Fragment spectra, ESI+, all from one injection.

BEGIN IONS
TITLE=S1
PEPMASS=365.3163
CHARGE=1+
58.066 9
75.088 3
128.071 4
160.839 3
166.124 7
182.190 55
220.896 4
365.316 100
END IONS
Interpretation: Likely formula C22H40N2O2 ([M+H]+, ion C22H41N2O2+). (p = 0.88). Elutes at 280 s.
Chance of each structure for C22H40N2O2 [M+H]+: CCCCCCN1C(=O)C2(CC(C)(C)NC(C)(C)C2)OC12CCCCC2: 0.25; CC1(C)CC2(CC(C)(C)N1)OC1(CCCCCCCCCCC1)NC2=O: 0.23; CCCCCCCCC1CC2(C1)NC(=O)C1(CC(C)(C)NC(C)(C)C1)O2: 0.06; CC1(C)NCCC2(OC3(CCCCCCCCCCC3)NC2=O)C1(C)C: 0.05; not listed: 0.41

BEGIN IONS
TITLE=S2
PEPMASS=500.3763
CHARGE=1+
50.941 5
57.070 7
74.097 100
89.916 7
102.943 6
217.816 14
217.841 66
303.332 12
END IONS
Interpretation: Fragments with one fitting formula: 74.097 C4H12N+, 57.070 C4H9+. Formula: undetermined. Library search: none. Elutes at 386 s.

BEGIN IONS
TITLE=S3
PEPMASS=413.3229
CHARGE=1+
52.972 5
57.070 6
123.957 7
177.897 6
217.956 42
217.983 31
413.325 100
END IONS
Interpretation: Tentative composition C22H46NaO5+. This ion alone may not settle the call. Elutes at 382 s.

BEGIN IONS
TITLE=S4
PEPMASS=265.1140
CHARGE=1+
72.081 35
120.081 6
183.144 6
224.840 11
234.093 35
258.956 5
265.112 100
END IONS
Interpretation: Fragments with one fitting formula: 120.081 C8H10N+, 72.081 C4H10N+. Formula: undetermined. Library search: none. Elutes at 111 s.

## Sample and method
Sample origin: Bacillus subtilis
Acquired on: Q Exactive HF
Study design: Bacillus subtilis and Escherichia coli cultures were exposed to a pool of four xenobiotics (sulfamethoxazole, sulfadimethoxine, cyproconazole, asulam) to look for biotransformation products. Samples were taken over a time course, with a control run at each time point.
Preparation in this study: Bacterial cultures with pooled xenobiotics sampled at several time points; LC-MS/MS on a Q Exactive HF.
Time: time point 2
Method: Q Exactive HF
Title: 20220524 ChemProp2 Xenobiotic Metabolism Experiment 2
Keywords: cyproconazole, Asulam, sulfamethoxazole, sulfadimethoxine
